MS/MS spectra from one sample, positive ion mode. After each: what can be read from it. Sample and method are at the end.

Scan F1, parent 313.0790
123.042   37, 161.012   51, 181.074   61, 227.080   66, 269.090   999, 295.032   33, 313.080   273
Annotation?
Neutral losses: CO2 to 269.090. [M+Na]+ of C14H14N2O5; probably Malonyltryptophan, O=C(O)CC(=O)NC(Cc1c[nH]c2ccccc12)C(=O)O or a near isomer. (p = 0.78). Retention time: 946 s.
Possible structures for C14H14N2O5 [M+Na]+ (probability): Malonyltryptophan, O=C(O)CC(=O)NC(Cc1c[nH]c2ccccc12)C(=O)O, p=46%; other, p=54%

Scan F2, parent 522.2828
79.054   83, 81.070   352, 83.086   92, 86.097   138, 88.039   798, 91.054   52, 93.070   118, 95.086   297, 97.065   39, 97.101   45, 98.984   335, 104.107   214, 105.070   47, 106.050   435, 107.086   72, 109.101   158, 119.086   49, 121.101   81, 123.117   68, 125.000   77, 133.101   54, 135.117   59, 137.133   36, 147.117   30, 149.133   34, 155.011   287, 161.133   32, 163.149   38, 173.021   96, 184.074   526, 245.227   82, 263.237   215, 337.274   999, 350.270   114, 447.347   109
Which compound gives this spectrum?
Probably LPS 18:2, C24H44NO9P, as [M+H]+. (p = 0.79). Retention time: 801 s.

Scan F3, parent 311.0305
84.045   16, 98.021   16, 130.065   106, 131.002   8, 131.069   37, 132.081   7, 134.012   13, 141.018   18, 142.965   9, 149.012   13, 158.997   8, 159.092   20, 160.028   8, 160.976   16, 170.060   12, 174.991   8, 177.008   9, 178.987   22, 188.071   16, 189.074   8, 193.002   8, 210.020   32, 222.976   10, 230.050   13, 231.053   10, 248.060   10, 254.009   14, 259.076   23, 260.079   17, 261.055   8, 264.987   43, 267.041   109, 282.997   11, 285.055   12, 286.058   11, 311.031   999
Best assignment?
Neutral losses: CO2 to 267.041. C10H12N2NaO6S+; most likely C10H12N2O6S as [M+Na]+. No structure assigned. Likely class: Carboxylic acids and derivatives. Another ion of the same compound would help confirm this. (p = 0.85). Retention time: 934 s.

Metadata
Species: Solanum lycopersicum
Mass spectrometer: Q Exactive
Preparation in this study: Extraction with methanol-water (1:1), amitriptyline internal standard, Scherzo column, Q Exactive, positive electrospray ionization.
Sample: extract: methanol-water (1:1); material: Placenta; method: Scherzo column, positive ESI, Q Exactive
Study: Tomato Endophyte Positive Mode
Repository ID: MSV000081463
